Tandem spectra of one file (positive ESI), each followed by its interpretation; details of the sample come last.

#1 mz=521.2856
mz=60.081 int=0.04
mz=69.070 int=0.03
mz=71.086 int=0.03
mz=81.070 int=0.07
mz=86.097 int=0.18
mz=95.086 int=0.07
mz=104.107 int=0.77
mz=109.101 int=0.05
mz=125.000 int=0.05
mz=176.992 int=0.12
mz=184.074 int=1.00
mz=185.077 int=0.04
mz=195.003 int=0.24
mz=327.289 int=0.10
Fragments with one fitting formula: 104.107 C5H14NO+, 95.086 C7H11+, 86.097 C5H12N+, 81.070 C6H9+. It comes off at 331 s.

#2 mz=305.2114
mz=67.055 int=0.16 [C5H7+]
mz=69.070 int=0.19 [C5H9+]
mz=79.054 int=0.18 [C6H7+]
mz=81.070 int=0.53 [C6H9+]
mz=83.086 int=0.15 [C6H11+]
mz=90.977 int=1.00
mz=91.054 int=0.26 [C7H7+]
mz=93.070 int=0.35 [C7H9+]
mz=95.086 int=0.27 [C7H11+]
mz=105.070 int=0.16 [C8H9+]
mz=107.086 int=0.27 [C8H11+]
mz=109.065 int=0.31 [C7H9O+]
mz=119.086 int=0.41 [C9H11+]
mz=121.101 int=0.30
mz=123.081 int=0.17 [C8H11O+]
mz=125.096 int=0.19 [C8H13O+]
mz=131.086 int=0.17 [C10H11+]
mz=133.101 int=0.21
mz=135.081 int=0.43 [C9H11O+]
mz=135.117 int=0.16
mz=145.101 int=0.35 [C11H13+]
mz=147.081 int=0.34 [C10H11O+]
mz=149.096 int=0.22 [C10H13O+]
mz=161.096 int=0.20 [C11H13O+]
mz=163.112 int=0.27 [C11H15O+]
mz=273.185 int=0.87 [C18H25O2+ (CH4O lost)]
mz=274.189 int=0.19
mz=305.212 int=0.54 [C19H29O3+ (precursor)]
Composition C19H29O3+; not identified further. (p = 1.00). It comes off at 331 s.

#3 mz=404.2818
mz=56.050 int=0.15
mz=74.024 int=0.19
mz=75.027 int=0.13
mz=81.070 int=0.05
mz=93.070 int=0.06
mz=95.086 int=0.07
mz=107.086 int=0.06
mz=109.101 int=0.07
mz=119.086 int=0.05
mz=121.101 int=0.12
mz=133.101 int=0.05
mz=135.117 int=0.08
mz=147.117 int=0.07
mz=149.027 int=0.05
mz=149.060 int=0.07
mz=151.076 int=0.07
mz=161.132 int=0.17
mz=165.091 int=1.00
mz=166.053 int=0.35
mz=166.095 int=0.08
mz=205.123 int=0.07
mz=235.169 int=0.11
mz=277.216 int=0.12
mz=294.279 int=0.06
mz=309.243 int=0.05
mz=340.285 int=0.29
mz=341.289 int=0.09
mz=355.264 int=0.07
Fragments with one fitting formula: 161.132 C12H17+, 151.076 C9H11O2+, 147.117 C11H15+, 109.101 C8H13+, 107.086 C8H11+, 95.086 C7H11+, 93.070 C7H9+, 81.070 C6H9+, 74.024 C2H4NO2+, 56.050 C3H6N+. It comes off at 332 s.

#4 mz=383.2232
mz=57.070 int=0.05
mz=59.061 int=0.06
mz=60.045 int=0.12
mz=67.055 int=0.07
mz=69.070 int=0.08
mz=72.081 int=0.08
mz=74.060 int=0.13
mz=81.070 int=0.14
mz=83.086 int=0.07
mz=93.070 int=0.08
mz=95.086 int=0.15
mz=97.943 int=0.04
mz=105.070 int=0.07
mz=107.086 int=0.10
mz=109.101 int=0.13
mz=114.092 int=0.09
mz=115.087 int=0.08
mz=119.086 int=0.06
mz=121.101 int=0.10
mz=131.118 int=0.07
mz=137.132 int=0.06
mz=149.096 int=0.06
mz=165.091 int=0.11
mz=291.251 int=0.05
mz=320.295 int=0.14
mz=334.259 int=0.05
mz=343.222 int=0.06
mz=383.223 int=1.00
Fragments with one fitting formula: 149.096 C10H13O+, 137.132 C10H17+, 131.118 C6H15N2O+, 119.086 C9H11+, 115.087 C5H11N2O+, 114.092 C6H12NO+, 109.101 C8H13+, 107.086 C8H11+, 105.070 C8H9+, 95.086 C7H11+, 93.070 C7H9+, 83.086 C6H11+, 81.070 C6H9+, 74.060 C3H8NO+, 72.081 C4H10N+, 69.070 C5H9+, 67.055 C5H7+, 60.045 C2H6NO+, 59.061 C2H7N2+, 57.070 C4H9+. It comes off at 334 s.

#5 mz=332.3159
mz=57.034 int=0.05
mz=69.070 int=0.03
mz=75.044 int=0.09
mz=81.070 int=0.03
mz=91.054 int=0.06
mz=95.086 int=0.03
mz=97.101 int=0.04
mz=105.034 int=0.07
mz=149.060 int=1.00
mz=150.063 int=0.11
Ion formula probably C19H42NO3+. This ion alone may not settle the call. It comes off at 339 s.

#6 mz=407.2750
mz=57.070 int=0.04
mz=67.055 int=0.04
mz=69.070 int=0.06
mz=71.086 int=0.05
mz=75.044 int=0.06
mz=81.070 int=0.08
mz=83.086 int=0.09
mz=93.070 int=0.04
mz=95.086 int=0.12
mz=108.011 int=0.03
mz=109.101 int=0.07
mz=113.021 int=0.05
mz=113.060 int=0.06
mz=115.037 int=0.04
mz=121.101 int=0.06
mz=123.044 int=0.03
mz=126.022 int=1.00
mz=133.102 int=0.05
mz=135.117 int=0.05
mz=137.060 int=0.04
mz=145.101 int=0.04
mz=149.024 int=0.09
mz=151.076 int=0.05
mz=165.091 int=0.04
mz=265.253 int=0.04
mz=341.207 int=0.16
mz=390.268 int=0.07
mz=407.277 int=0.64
Fragments with one fitting formula: 113.060 C6H9O2+, 109.101 C8H13+, 95.086 C7H11+, 83.086 C6H11+, 81.070 C6H9+, 75.044 C3H7O2+, 69.070 C5H9+. It comes off at 339 s.

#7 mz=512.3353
mz=67.055 int=0.06 [C5H7+]
mz=69.070 int=0.05 [C5H9+]
mz=81.070 int=0.11 [C6H9+]
mz=83.086 int=0.04 [C6H11+]
mz=89.060 int=0.03
mz=95.086 int=0.10 [C7H11+]
mz=97.101 int=0.05 [C7H13+]
mz=98.984 int=0.48 [H4O4P+]
mz=109.101 int=0.07 [C8H13+]
mz=123.117 int=0.04 [C9H15+]
mz=145.086 int=0.06 [C7H13O3+]
mz=155.011 int=1.00 [C3H8O5P+]
mz=173.021 int=0.26 [C3H10O6P+]
mz=229.048 int=0.18 [C6H14O7P+]
Ion formula probably C24H51NO8P+. This ion alone may not settle the call. (p = 0.89). It comes off at 339 s.

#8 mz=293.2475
mz=55.055 int=0.13 [C4H7+]
mz=57.070 int=0.14 [C4H9+]
mz=67.055 int=0.59 [C5H7+]
mz=69.070 int=0.29 [C5H9+]
mz=71.086 int=0.13 [C5H11+]
mz=79.054 int=0.14 [C6H7+]
mz=81.070 int=1.00 [C6H9+]
mz=83.086 int=0.21 [C6H11+]
mz=90.977 int=0.22
mz=93.070 int=0.27 [C7H9+]
mz=95.086 int=0.99 [C7H11+]
mz=97.101 int=0.17 [C7H13+]
mz=105.070 int=0.13 [C8H9+]
mz=107.086 int=0.26 [C8H11+]
mz=109.101 int=0.41 [C8H13+]
mz=121.101 int=0.21
mz=123.117 int=0.26 [C9H15+]
mz=133.101 int=0.17
mz=135.117 int=0.14
mz=137.133 int=0.15 [C10H17+]
mz=147.117 int=0.19 [C11H15+]
mz=149.133 int=0.16 [C11H17+]
mz=151.112 int=0.17 [C10H15O+]
mz=161.133 int=0.12 [C12H17+]
mz=165.127 int=0.14 [C11H17O+]
mz=245.226 int=0.14 [C18H29+ (CH4O2 lost)]
mz=263.237 int=0.12 [C18H31O+ (CH2O lost)]
mz=277.216 int=0.14 [C18H29O2+ (CH4 lost)]
A weak lead: FA 18:3 methyl ester, C19H32O2, [M+H]+. (p = 0.82). It comes off at 341 s.

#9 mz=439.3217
mz=57.070 int=0.05 [C4H9+]
mz=69.070 int=0.05 [C5H9+]
mz=71.086 int=0.04 [C5H11+]
mz=81.070 int=0.08 [C6H9+]
mz=85.029 int=0.26 [C4H5O2+]
mz=85.101 int=0.04
mz=89.060 int=0.11
mz=93.070 int=0.07 [C7H9+]
mz=95.086 int=0.09 [C7H11+]
mz=99.063 int=0.18
mz=105.070 int=0.03
mz=107.086 int=0.07 [C8H11+]
mz=109.101 int=0.07 [C8H13+]
mz=116.071 int=0.07
mz=121.101 int=0.07
mz=123.117 int=0.04 [C9H15+]
mz=133.086 int=0.08
mz=147.117 int=0.05 [C11H15+]
mz=149.096 int=0.44 [C10H13O+]
mz=150.099 int=0.05
mz=161.132 int=0.05 [C12H17+]
mz=165.091 int=0.07 [C10H13O2+]
mz=175.112 int=0.14 [C12H15O+]
mz=189.128 int=1.00 [C13H17O+]
mz=190.131 int=0.11
mz=201.127 int=0.04
mz=203.143 int=0.17 [C14H19O+]
mz=347.314 int=0.07
Likely formula C29H42O3 ([M+H]+, ion C29H43O3+). (p = 0.84). It comes off at 345 s.
Ranked candidates for C29H42O3 [M+H]+: CC(=CCCC(C)=CCCC1(C)CCc2c(C)cc(C)c(C)c2O1)CCC=C(C)C(=O)O (in silico), p=0.06 | CC(=CCCC(C)=CCCC1(C)CCc2c(C)c(O)c(C)c(C)c2O1)CCC=C1COC1, p=0.04 | none of these, p=0.90

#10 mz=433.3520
mz=55.055 int=0.14 [C4H7+]
mz=57.034 int=0.34 [C3H5O+]
mz=57.070 int=0.19 [C4H9+]
mz=67.055 int=0.30 [C5H7+]
mz=69.070 int=0.37 [C5H9+]
mz=71.086 int=0.12 [C5H11+]
mz=75.044 int=0.60 [C3H7O2+]
mz=81.070 int=0.77 [C6H9+]
mz=83.086 int=0.53 [C6H11+]
mz=93.070 int=0.08 [C7H9+]
mz=95.086 int=1.00 [C7H11+]
mz=96.089 int=0.08
mz=97.101 int=0.67 [C7H13+]
mz=103.039 int=0.07 [C4H7O3+]
mz=107.086 int=0.10 [C8H11+]
mz=109.065 int=0.09 [C7H9O+]
mz=109.101 int=0.58 [C8H13+]
mz=111.117 int=0.27 [C8H15+]
mz=119.086 int=0.09 [C9H11+]
mz=121.101 int=0.12
mz=123.117 int=0.27 [C9H15+]
mz=135.081 int=0.06 [C9H11O+]
mz=135.117 int=0.09
mz=137.133 int=0.14 [C10H17+]
mz=155.011 int=0.17
mz=165.091 int=0.09 [C10H13O2+]
mz=263.237 int=0.06
mz=267.268 int=0.06 [C18H35O+]
Likely formula C24H48O6 ([M+H]+, ion C24H49O6+). (p = 0.74). It comes off at 347 s.

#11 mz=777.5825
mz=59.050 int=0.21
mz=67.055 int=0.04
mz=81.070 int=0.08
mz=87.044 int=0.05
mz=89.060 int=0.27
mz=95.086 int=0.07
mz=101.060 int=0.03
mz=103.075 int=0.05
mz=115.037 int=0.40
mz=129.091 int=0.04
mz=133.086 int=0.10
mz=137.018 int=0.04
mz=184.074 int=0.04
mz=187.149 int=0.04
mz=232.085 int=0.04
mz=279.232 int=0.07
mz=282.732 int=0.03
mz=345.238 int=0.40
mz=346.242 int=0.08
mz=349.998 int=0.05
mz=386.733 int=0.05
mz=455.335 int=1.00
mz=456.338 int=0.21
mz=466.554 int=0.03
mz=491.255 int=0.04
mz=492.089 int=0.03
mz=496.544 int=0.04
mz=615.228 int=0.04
Fragments with one fitting formula: 103.075 C5H11O2+, 95.086 C7H11+, 89.060 C4H9O2+, 81.070 C6H9+, 59.050 C3H7O+. It comes off at 348 s.

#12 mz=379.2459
mz=57.070 int=0.01 [C4H9+]
mz=71.086 int=0.01 [C5H11+]
mz=81.070 int=0.01
mz=89.060 int=0.26
mz=90.063 int=0.01
mz=95.086 int=0.01 [C7H11+]
mz=100.076 int=0.05
mz=107.070 int=0.02 [C4H11O3+]
mz=117.102 int=0.02
mz=133.086 int=0.14
mz=149.024 int=0.01
mz=151.097 int=0.02 [C6H15O4+]
mz=177.112 int=0.02
mz=195.123 int=0.23 [C8H19O5+]
mz=196.127 int=0.01
mz=320.294 int=0.01
mz=321.211 int=0.01
mz=339.221 int=0.01
mz=379.246 int=1.00 [C20H36NaO5+ (precursor)]
Likely formula C20H36O5 ([M+Na]+, ion C20H36NaO5+). This ion alone may not settle the call. (p = 0.88). It comes off at 348 s.

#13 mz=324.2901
mz=62.061 int=1.00 [C2H8NO+]
mz=67.055 int=0.07 [C5H7+]
mz=69.070 int=0.04
mz=81.070 int=0.09 [C6H9+]
mz=95.086 int=0.09 [C7H11+]
mz=109.101 int=0.05 [C8H13+]
mz=293.211 int=0.21
mz=306.279 int=0.03
mz=324.290 int=0.10 [C20H38NO2+ (precursor)]
A weak lead: NAE 18:2, C20H37NO2, [M+H]+. (p = 0.55). It comes off at 349 s.

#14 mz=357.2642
mz=57.034 int=0.23 [C3H5O+]
mz=67.055 int=0.36 [C5H7+]
mz=69.070 int=0.33 [C5H9+]
mz=74.060 int=0.22
mz=75.044 int=0.35 [C3H7O2+]
mz=81.070 int=0.75 [C6H9+]
mz=83.086 int=0.28 [C6H11+]
mz=92.071 int=0.30
mz=93.070 int=0.28 [C7H9+]
mz=95.086 int=0.75 [C7H11+]
mz=97.101 int=0.45 [C7H13+]
mz=107.086 int=0.24 [C8H11+]
mz=109.101 int=0.49 [C8H13+]
mz=119.086 int=0.25 [C9H11+]
mz=121.101 int=0.60
mz=123.117 int=0.22 [C9H15+]
mz=131.086 int=0.19 [C10H11+]
mz=133.101 int=0.21
mz=135.117 int=0.24
mz=139.112 int=0.40 [C9H15O+]
mz=147.117 int=0.23 [C11H15+]
mz=149.096 int=0.25 [C10H13O+]
mz=153.091 int=0.21 [C9H13O2+]
mz=217.144 int=0.27 [C11H21O4+]
mz=257.190 int=0.29 [C18H25O+]
mz=275.201 int=1.00 [C18H27O2+ (C2H10O3 lost)]
mz=293.211 int=0.86 [C18H29O3+ (C2H8O2 lost)]
mz=307.227 int=0.19 [C19H31O3+ (CH6O2 lost)]
Likely formula C20H36O5 ([M+H]+, ion C20H37O5+). (p = 0.89). It comes off at 349 s.

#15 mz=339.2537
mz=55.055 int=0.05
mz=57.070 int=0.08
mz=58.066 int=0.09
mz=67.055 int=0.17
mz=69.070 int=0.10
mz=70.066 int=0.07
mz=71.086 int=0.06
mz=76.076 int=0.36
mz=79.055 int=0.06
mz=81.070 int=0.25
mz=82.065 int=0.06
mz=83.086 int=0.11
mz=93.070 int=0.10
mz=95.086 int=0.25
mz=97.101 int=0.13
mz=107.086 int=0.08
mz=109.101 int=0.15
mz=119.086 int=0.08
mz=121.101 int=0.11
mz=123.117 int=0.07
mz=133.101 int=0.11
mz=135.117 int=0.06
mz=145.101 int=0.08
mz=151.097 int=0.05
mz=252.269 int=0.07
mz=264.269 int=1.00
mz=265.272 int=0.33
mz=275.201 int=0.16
Composition C20H35O4+; not identified further. Much of the strong signal is not assigned to this ion. It comes off at 352 s.

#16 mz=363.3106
mz=57.034 int=0.07 [C3H5O+]
mz=57.070 int=0.13 [C4H9+]
mz=80.948 int=0.08
mz=81.070 int=0.11 [C6H9+]
mz=82.945 int=0.05
mz=89.060 int=0.95
mz=90.977 int=1.00
mz=107.086 int=0.08 [C8H11+]
mz=109.101 int=0.06 [C8H13+]
mz=119.973 int=0.05
mz=132.856 int=0.05
mz=133.086 int=0.42
mz=133.102 int=0.10
mz=135.117 int=0.08
mz=149.023 int=0.12
mz=151.075 int=0.06
mz=151.097 int=0.21 [C6H15O4+]
mz=158.964 int=0.46
mz=191.985 int=0.05
mz=195.123 int=0.49 [C8H19O5+]
mz=226.952 int=0.14
mz=239.193 int=0.05
mz=243.999 int=0.05
mz=262.253 int=0.07
mz=331.263 int=0.17
mz=332.266 int=0.05
mz=345.327 int=0.06
mz=347.912 int=0.05
Likely formula C20H42O5 ([M+H]+, ion C20H43O5+). Class: Organooxygen compounds. (p = 0.95). It comes off at 352 s.
Ranked candidates for C20H42O5 [M+H]+: 3,6,9,12-Tetraoxatetracosan-1-ol, CCCCCCCCCCCCOCCOCCOCCOCCO, p=0.30 | 2-[2-[2-[2-(3-methylundecoxy)ethoxy]ethoxy]ethoxy]ethanol, CCCCCCCCC(C)CCOCCOCCOCCOCCO, p=0.03 | 2-[2-[2-(2-dodecan-2-yloxyethoxy)ethoxy]ethoxy]ethanol, CCCCCCCCCCC(C)OCCOCCOCCOCCO, p=0.03 | none of these, p=0.64

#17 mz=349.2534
mz=57.070 int=0.75 [C4H9+]
mz=67.055 int=0.10 [C5H7+]
mz=69.070 int=0.10 [C5H9+]
mz=71.086 int=0.75 [C5H11+]
mz=81.070 int=0.22 [C6H9+]
mz=83.086 int=0.10 [C6H11+]
mz=85.101 int=0.39 [C6H13+]
mz=89.060 int=1.00
mz=93.070 int=0.16 [C7H9+]
mz=95.086 int=0.21 [C7H11+]
mz=105.070 int=0.28 [C8H9+]
mz=107.086 int=0.23 [C8H11+]
mz=109.101 int=0.21 [C8H13+]
mz=119.086 int=0.26 [C9H11+]
mz=121.101 int=0.31
mz=123.117 int=0.10 [C9H15+]
mz=131.086 int=0.19 [C10H11+]
mz=133.086 int=0.27
mz=133.101 int=0.20
mz=143.086 int=0.14 [C11H11+]
mz=145.101 int=0.12 [C11H13+]
mz=147.117 int=0.11 [C11H15+]
mz=151.097 int=0.95
mz=157.102 int=0.15 [C12H13+]
mz=171.117 int=0.10 [C13H15+]
mz=175.148 int=0.09 [C13H19+]
mz=304.262 int=0.30
mz=333.301 int=0.17
Ion formula probably C25H33O+. This ion alone may not settle the call. (p = 0.85). It comes off at 354 s.

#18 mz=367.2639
mz=67.055 int=0.28 [C5H7+]
mz=69.070 int=0.29 [C5H9+]
mz=71.086 int=0.22 [C5H11+]
mz=81.070 int=0.43 [C6H9+]
mz=86.060 int=0.39
mz=88.112 int=1.00
mz=93.070 int=0.68 [C7H9+]
mz=95.086 int=0.57 [C7H11+]
mz=105.070 int=0.37 [C8H9+]
mz=107.086 int=0.54 [C8H11+]
mz=109.101 int=0.55 [C8H13+]
mz=119.086 int=0.75 [C9H11+]
mz=121.101 int=0.63
mz=131.086 int=0.53 [C10H11+]
mz=133.101 int=0.56
mz=135.081 int=0.21 [C9H11O+]
mz=135.117 int=0.30
mz=143.086 int=0.23 [C11H11+]
mz=145.101 int=0.77 [C11H13+]
mz=147.117 int=0.27 [C11H15+]
mz=157.101 int=0.47 [C12H13+]
mz=159.117 int=0.45 [C12H15+]
mz=161.096 int=0.64 [C11H13O+]
mz=171.117 int=0.25 [C13H15+]
mz=173.133 int=0.31 [C13H17+]
mz=175.148 int=0.31 [C13H19+]
mz=183.117 int=0.24 [C14H15+]
mz=209.133 int=0.22 [C16H17+]
Composition C25H35O2+; not identified further. Class: Prenol lipids. (p = 0.99). It comes off at 355 s.
Ranked candidates: CC(C=O)=CC=CC=C(C)C=CC=C(C)C=CC1C(C)=CC(O)CC1(C)C as [M+H]+, p=0.19 | CC(C=O)=CC=CC=C(C)C=CC=C(C)C=CC1(O)C(C)(C)CCCC1(C)O as [M+H-H2O]+, p=0.08 | none of these, p=0.73

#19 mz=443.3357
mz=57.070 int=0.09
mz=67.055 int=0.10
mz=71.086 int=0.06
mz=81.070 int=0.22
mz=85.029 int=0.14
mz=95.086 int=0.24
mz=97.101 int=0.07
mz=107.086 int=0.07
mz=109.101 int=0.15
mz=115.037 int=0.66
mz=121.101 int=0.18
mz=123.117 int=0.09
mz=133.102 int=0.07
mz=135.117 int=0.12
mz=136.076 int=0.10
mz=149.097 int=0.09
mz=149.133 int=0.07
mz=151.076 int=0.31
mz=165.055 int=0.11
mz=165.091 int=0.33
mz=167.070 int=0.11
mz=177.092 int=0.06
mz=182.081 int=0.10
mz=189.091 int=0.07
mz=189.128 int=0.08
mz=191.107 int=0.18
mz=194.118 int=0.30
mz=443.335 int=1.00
Fragments with one fitting formula: 151.076 C9H11O2+, 149.133 C11H17+, 149.097 C10H13O+, 136.076 C8H10NO+, 123.117 C9H15+, 109.101 C8H13+, 107.086 C8H11+, 97.101 C7H13+, 95.086 C7H11+, 85.029 C4H5O2+, 81.070 C6H9+, 71.086 C5H11+, 67.055 C5H7+, 57.070 C4H9+. It comes off at 356 s.

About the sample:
Source: Mus musculus
Mass spectrometer: Q Exactive
Preparation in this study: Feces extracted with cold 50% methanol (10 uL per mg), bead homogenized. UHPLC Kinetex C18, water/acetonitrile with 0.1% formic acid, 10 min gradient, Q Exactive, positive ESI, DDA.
Material: feces
Method: C18 positive mode DDA Q Exactive
Project: Maternal Infant Mouse Antibiotics
